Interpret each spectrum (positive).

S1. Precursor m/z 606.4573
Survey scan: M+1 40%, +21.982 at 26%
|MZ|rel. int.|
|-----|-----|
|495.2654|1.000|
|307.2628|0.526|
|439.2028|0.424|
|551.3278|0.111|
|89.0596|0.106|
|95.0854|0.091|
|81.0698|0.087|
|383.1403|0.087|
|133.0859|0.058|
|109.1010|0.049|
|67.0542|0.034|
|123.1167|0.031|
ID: Composition C32H64NO9+; not identified further. A better scan would help confirm this. Much of the strong signal is not assigned to this ion. It comes off at 7.0 min. CE 30.

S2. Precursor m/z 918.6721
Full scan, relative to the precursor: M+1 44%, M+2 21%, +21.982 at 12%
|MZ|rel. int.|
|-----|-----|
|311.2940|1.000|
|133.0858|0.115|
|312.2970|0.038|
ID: Tentatively CCCCCCCCCCCCCCCCCC(=O)OCCOCCOCCOCCOCCOCCOCCOCCOCCOCCOCCOCCOCCOCCO or a related isomer (C46H92O16, [M+NH4]+). Estimated probability 0.55. It comes off at 7.1 min. CE 30.
Peaks: 133.0858: C6H13O3+ | 311.2940: C20H39O2+
Candidates for C46H92O16 [M+NH4]+, with the chance of each: CCCCCCCCCCCCCCCCCC(=O)OCCOCCOCCOCCOCCOCCOCCOCCOCCOCCOCCOCCOCCOCCO, p=0.55 | not listed, p=0.45

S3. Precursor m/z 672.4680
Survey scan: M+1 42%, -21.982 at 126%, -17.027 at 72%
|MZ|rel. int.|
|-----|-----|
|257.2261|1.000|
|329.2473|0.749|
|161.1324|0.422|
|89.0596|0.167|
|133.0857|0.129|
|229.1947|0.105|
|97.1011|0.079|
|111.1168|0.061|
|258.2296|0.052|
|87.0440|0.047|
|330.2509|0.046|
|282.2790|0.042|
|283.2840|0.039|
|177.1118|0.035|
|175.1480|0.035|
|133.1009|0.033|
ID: C36H66NO10+; most likely C36H62O10 as [M+NH4]+. No structure assigned. Estimated probability 0.89. It comes off at 7.1 min. CE 30.
Peaks: 87.0440: C4H7O2+ | 97.1011: C7H13+ | 111.1168: C8H15+ | 161.1324: C12H17+ | 229.1947: C17H25+ | 257.2261: C19H29+ | 282.2790: C18H36NO+ | 329.2473: C22H33O2+

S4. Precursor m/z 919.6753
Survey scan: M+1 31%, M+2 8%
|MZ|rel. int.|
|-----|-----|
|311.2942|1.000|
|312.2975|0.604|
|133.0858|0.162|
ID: Tentatively CCCCCCCCCCCCCCCCCC(=O)OCCOCCOCCOCCOCCOCCOCCOCCOCCOCCOCCOCCOCCOCCO or a related isomer (C46H92O16, [M+NH4]+). What was isolated is the M+1 isotope of that ion. Estimated probability 0.64. It comes off at 7.1 min. CE 30.

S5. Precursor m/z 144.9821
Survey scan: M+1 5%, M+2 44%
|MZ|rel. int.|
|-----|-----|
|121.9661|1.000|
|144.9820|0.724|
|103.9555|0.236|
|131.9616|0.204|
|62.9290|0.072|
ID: Likely inorganic or metal-containing ion. Estimated probability 0.80. It comes off at 7.1 min. CE 30.

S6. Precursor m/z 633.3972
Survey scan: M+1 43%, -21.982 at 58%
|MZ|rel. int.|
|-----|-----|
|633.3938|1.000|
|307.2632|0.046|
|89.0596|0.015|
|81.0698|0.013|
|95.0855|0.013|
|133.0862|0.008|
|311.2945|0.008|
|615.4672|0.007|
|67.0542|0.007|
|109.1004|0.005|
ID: Best ion formula, uncertain: C34H58NaO9+. Another ion of the same compound would help confirm this. Estimated probability 0.73. It comes off at 7.1 min. CE 30.
Peaks: 67.0542: C5H7+ | 81.0698: C6H9+ | 95.0855: C7H11+ | 109.1004: C8H13+ | 307.2632: C20H35O2+ | 311.2945: C20H39O2+ | 633.3938: C34H58NaO9+ precursor

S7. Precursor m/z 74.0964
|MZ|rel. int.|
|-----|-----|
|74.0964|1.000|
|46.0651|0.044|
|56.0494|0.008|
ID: Composition C4H12N+; not identified further. Class: Organonitrogen compounds. Estimated probability 1.00. The spectrum may be mixed. It comes off at 7.1 min. CE 30.
Peaks: 46.0651: C2H8N+ loss of C2H4 | 74.0964: C4H12N+ precursor

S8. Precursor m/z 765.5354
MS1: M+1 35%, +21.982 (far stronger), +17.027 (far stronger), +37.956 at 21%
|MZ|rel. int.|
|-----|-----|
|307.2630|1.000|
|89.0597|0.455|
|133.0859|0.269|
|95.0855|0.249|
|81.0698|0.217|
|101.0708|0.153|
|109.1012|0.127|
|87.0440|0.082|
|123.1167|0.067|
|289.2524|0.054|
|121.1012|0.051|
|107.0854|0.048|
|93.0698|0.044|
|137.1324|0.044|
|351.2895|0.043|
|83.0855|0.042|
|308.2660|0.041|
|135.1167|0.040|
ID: Best ion formula, uncertain: C40H77O13+. Another ion of the same compound would help confirm this. Estimated probability 0.73. It comes off at 7.1 min. CE 30.
Peaks: 81.0698: C6H9+ | 83.0855: C6H11+ | 87.0440: C4H7O2+ | 89.0597: C4H9O2+ | 93.0698: C7H9+ | 95.0855: C7H11+ | 107.0854: C8H11+ | 109.1012: C8H13+ | 121.1012: C9H13+ | 123.1167: C9H15+ | 133.0859: C6H13O3+ | 135.1167: C10H15+ | 137.1324: C10H17+ | 289.2524: C20H33O+ | 307.2630: C20H35O2+ | 351.2895: C22H39O3+

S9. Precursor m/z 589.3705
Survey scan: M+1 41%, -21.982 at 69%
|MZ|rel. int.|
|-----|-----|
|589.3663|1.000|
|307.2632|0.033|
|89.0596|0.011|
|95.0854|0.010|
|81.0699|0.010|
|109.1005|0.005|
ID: Tentative formulas, best first: C32H54NaO8+ (score 0.28, explains 87%). Small ions: 95.0854 C7H11+, 89.0596 C4H9O2+, 81.0699 C6H9+. It comes off at 7.1 min. CE 30.

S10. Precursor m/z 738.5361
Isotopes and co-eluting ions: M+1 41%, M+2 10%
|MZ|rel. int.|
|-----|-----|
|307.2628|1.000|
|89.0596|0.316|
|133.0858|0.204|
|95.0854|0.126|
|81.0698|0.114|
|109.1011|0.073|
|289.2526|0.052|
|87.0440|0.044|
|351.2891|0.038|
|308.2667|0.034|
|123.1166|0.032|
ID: Best ion formula, uncertain: C38H76NO12+. Estimated probability 0.88. It comes off at 7.1 min. CE 30.
Peaks: 81.0698: C6H9+ | 87.0440: C4H7O2+ | 89.0596: C4H9O2+ | 95.0854: C7H11+ | 109.1011: C8H13+ | 133.0858: C6H13O3+ | 289.2526: C20H33O+ | 307.2628: C20H35O2+

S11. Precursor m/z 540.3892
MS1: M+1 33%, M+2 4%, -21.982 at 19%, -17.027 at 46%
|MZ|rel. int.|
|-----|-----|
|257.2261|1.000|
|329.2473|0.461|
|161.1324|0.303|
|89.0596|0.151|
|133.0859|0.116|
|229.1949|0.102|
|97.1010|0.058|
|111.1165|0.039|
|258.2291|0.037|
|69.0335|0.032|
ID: Likely CC(C)C1=CC2=CCC3C(C)(C(=O)OCCOCCOCCOCCOCCO)CCCC3(C)C2CC1 (C30H50O7, [M+NH4]+). Class: Prenol lipids. Estimated probability 0.70. It comes off at 7.1 min. CE 30.
Peaks: 97.1010: C7H13+ | 161.1324: C12H17+ | 229.1949: C17H25+ | 257.2261: C19H29+ (piece *C1(C)CCCC2(C)C3CCC(C(C)C)=CC3=CCC12)
Candidates for C30H50O7 [M+NH4]+, with the chance of each: CC(C)C1=CC2=CCC3C(C)(C(=O)OCCOCCOCCOCCOCCO)CCCC3(C)C2CC1, p=0.70 | not listed, p=0.30

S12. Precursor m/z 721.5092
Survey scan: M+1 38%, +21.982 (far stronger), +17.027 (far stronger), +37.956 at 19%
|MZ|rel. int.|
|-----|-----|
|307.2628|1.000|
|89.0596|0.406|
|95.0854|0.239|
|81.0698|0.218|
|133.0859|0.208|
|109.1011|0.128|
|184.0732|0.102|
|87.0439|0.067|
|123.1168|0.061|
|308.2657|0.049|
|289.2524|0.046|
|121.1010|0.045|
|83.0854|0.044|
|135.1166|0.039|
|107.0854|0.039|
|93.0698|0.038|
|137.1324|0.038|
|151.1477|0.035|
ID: Likely CCCCCC=CCC=CCCCCCCCC(=O)OCCOCCOCCOCCOCCOCCOCCOCCOCCOCCO or a close isomer (C38H72O12, [M+H]+). Estimated probability 0.74. It comes off at 7.1 min. CE 30.
Peaks: 81.0698: C6H9+ | 83.0854: C6H11+ | 87.0439: C4H7O2+ | 89.0596: C4H9O2+ | 95.0854: C7H11+ | 109.1011: C8H13+ | 121.1010: C9H13+ | 123.1168: C9H15+ | 133.0859: C6H13O3+ | 184.0732: C9H12O4+• | 289.2524: C20H33O+ | 307.2628: C20H35O2+
Candidates for C38H72O12 [M+H]+, with the chance of each: CCCCCC=CCC=CCCCCCCCC(=O)OCCOCCOCCOCCOCCOCCOCCOCCOCCOCCO, p=0.74 | not listed, p=0.26

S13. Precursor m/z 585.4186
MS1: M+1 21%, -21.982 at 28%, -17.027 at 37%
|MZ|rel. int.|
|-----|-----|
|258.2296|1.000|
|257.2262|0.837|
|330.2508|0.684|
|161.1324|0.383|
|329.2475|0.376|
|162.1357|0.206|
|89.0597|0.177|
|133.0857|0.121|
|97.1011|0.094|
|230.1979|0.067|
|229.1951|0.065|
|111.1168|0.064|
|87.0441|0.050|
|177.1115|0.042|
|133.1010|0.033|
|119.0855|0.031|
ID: Best ion formula, uncertain: C32H58NO8+. What was isolated is the M+1 isotope of that ion. It comes off at 7.1 min. CE 30.

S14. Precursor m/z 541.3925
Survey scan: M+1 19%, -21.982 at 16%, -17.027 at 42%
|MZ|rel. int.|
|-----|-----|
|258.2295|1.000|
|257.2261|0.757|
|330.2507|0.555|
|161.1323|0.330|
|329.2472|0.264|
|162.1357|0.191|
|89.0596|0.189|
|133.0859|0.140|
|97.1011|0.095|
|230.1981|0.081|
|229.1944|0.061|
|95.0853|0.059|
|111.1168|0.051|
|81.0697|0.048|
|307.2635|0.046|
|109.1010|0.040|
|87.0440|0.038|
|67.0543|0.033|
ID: Composition C30H54NO7+; not identified further. What was isolated is the M+1 isotope of that ion. It comes off at 7.1 min. CE 30.

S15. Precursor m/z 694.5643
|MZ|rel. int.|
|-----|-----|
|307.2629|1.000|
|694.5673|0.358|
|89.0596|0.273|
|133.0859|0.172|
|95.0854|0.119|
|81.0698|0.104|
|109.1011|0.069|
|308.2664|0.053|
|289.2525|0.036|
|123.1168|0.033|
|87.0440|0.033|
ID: Small ions: 133.0859 C6H13O3+, 109.1011 C8H13+, 95.0854 C7H11+, 89.0596 C4H9O2+, 81.0698 C6H9+. The spectrum may be mixed. It comes off at 7.2 min. CE 30.

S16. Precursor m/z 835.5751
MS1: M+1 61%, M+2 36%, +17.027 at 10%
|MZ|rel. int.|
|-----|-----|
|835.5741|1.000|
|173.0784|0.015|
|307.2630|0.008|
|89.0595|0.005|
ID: Tentatively CCCCCCCCCCCCCCCCCC(=O)OCCOCCOCCOCCOCCOCCOCCOCCOCCOCCOCCOCCO or a related isomer (C42H84O14, [M+Na]+). Class: Fatty Acyls. Another ion of the same compound would help confirm this. Estimated probability 0.68. It comes off at 7.2 min. CE 30.
Peaks: 89.0595: C4H9O2+ | 173.0784: C6H14NaO4+ | 307.2630: C20H35O2+ | 835.5741: C42H84NaO14+ precursor

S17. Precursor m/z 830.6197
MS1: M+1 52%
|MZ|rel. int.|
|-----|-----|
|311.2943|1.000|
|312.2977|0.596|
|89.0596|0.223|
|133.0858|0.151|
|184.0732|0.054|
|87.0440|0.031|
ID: Likely CCCCCCCCCCCCCCCCCC(=O)OCCOCCOCCOCCOCCOCCOCCOCCOCCOCCOCCOCCO or a close isomer (C42H84O14, [M+NH4]+). Class: Fatty Acyls. Estimated probability 0.72. It comes off at 7.2 min. CE 30.
Peaks: 89.0596: C4H9O2+ | 133.0858: C6H13O3+ | 311.2943: C20H39O2+
Candidates for C42H84O14 [M+NH4]+, with the chance of each: CCCCCCCCCCCCCCCCCC(=O)OCCOCCOCCOCCOCCOCCOCCOCCOCCOCCOCCOCCO, p=0.72 | not listed, p=0.28

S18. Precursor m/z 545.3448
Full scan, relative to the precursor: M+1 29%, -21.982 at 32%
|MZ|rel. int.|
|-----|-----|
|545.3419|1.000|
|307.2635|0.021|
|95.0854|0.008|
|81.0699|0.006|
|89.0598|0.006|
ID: Tentatively CC(C)C1=CC2=CCC3C(C)(C(=O)OCCOCCOCCOCCOCCO)CCCC3(C)C2CC1 (C30H50O7, [M+Na]+). Another ion of the same compound would help confirm this. Estimated probability 0.64. It comes off at 7.2 min. CE 30.
Peaks: 81.0699: C6H9+ | 95.0854: C7H11+ | 307.2635: C20H35O2+ | 545.3419: C30H50NaO7+ precursor

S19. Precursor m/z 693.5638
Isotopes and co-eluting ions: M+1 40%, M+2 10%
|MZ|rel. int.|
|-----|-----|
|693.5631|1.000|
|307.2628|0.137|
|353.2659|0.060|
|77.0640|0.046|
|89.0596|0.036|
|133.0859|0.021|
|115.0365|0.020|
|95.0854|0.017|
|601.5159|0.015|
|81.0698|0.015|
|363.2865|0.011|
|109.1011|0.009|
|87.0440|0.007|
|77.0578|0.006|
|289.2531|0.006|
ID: Best ion formula, uncertain: C40H78NaO7+. Estimated probability 0.82. It comes off at 7.2 min. CE 30.
Peaks: 81.0698: C6H9+ | 87.0440: C4H7O2+ | 95.0854: C7H11+ | 109.1011: C8H13+ | 115.0365: C3H8NaO3+ | 289.2531: C20H33O+ | 307.2628: C20H35O2+ | 353.2659: C19H38NaO4+ | 363.2865: C21H40NaO3+ | 601.5159: C37H70NaO4+ loss of C3H8O3 | 693.5631: C40H78NaO7+ precursor

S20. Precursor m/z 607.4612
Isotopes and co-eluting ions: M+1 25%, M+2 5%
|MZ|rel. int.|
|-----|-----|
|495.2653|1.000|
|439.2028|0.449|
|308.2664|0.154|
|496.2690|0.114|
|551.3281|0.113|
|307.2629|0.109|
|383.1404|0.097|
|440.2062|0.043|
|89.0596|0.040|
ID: Composition C32H64NO9+; not identified further. What was isolated is the M+1 isotope of that ion. It comes off at 7.2 min. CE 30.

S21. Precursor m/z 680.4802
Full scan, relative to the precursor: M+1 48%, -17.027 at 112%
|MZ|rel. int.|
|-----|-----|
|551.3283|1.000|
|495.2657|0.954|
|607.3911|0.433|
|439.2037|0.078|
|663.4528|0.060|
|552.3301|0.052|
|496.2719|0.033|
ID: Tentatively Tris(2,4-di-tert-butylphenyl)phosphate, CC(C)(C)c1ccc(OP(=O)(Oc2ccc(C(C)(C)C)cc2C(C)(C)C)Oc2ccc(C(C)(C)C)cc2C(C)(C)C)c(C(C)(C)C)c1 (C42H63O4P, [M+NH4]+). Class: Organic phosphoric acids and derivatives. Estimated probability 0.63. It comes off at 7.2 min. CE 30.
Peaks: 439.2037: C26H32O4P+ | 495.2657: C30H40O4P+ | 551.3283: C34H48O4P+ | 607.3911: C38H56O4P+ loss of C4H11N | 663.4528: C42H64O4P+ loss of NH3
Candidates for C42H63O4P [M+NH4]+, with the chance of each: Tris(2,4-di-tert-butylphenyl)phosphate, CC(C)(C)c1ccc(OP(=O)(Oc2ccc(C(C)(C)C)cc2C(C)(C)C)Oc2ccc(C(C)(C)C)cc2C(C)(C)C)c(C(C)(C)C)c1, p=0.63 | not listed, p=0.37

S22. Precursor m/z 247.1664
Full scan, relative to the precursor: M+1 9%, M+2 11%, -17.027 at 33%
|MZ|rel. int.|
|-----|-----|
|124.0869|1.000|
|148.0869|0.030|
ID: Best ion formula, uncertain: C12H19N6+. Estimated probability 0.74. It comes off at 7.2 min. CE 30.
Peaks: 124.0869: C6H10N3+

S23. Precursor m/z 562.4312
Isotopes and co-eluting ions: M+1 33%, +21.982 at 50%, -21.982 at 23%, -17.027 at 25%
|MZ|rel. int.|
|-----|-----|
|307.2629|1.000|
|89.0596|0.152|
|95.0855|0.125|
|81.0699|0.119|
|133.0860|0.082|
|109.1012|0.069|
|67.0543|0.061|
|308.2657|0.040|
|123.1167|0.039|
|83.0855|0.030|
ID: Tentatively CCCCCC=CCC=CCCCCCCCC(=O)OCCOCCOCCOCCOCCOCCO or a related isomer (C30H56O8, [M+NH4]+). Class: Fatty Acyls. Estimated probability 0.64. It comes off at 7.2 min. CE 30.
Peaks: 67.0543: C5H7+ | 81.0699: C6H9+ | 95.0855: C7H11+ | 109.1012: C8H13+ | 307.2629: C20H35O2+
Candidates for C30H56O8 [M+NH4]+, with the chance of each: CCCCCC=CCC=CCCCCCCCC(=O)OCCOCCOCCOCCOCCOCCO, p=0.64 | not listed, p=0.36

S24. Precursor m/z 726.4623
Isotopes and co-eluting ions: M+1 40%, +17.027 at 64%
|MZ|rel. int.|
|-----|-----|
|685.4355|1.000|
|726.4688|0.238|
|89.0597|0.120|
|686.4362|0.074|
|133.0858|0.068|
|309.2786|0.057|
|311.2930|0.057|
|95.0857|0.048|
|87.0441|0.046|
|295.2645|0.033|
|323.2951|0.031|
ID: Small ions: 133.0858 C6H13O3+, 89.0597 C4H9O2+. It comes off at 7.2 min. CE 30.

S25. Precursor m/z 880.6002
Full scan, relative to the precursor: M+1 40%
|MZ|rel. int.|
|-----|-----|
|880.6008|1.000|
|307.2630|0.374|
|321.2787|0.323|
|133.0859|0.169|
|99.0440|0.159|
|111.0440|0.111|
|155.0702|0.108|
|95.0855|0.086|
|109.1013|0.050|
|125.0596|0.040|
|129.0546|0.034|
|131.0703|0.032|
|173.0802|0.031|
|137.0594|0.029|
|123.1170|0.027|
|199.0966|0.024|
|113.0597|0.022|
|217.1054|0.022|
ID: Small ions: 155.0702 C8H11O3+, 133.0859 C6H13O3+, 131.0703 C6H11O3+, 129.0546 C6H9O3+, 125.0596 C7H9O2+, 123.1170 C9H15+, 113.0597 C6H9O2+, 111.0440 C6H7O2+, 109.1013 C8H13+, 99.0440 C5H7O2+, 95.0855 C7H11+. It comes off at 7.2 min. CE 30.

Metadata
Organism or sample type: Lacticaseibacillus casei
Mass spectrometer: Thermo Orbitrap Exploris 120
Method: positive ion mode, reversed phase
Medium: MRS
Time: 2 hours
Treatment: hydrogen peroxide oxidative stress
Material: bacterial cells
Genotype: evolved strain
Dose: 1.5 mM
Dataset: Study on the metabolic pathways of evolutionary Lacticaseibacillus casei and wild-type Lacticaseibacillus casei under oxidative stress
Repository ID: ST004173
